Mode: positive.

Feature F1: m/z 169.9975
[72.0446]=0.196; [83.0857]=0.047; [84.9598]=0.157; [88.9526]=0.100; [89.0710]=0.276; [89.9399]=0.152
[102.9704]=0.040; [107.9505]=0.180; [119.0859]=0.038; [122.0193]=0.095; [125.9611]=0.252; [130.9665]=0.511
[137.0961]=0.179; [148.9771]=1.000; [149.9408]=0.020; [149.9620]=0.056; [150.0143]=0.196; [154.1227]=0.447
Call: Likely inorganic or metal-containing ion. This scan alone may not settle the call. Retention time: 0.2 min.

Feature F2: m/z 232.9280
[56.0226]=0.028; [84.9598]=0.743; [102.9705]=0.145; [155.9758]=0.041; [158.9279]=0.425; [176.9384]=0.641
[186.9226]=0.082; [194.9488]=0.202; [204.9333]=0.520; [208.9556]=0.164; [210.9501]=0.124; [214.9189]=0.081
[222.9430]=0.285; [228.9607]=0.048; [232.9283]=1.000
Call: Likely inorganic or metal-containing ion. Retention time: 0.2 min.

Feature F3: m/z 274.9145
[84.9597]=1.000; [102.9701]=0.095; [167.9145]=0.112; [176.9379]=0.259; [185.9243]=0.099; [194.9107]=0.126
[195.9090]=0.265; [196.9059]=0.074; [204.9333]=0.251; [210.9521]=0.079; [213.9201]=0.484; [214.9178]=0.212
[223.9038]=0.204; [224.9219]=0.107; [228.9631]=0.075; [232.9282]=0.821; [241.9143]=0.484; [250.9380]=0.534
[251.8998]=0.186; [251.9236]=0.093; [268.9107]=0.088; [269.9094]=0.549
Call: Likely inorganic or metal-containing ion. Retention time: 0.2 min.

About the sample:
Acquired on: Q Exactive
Sample metadata: method: C18 reversed-phase, positive mode, Q Exactive; run type: blank
Dataset: SEED - Hyperbaric
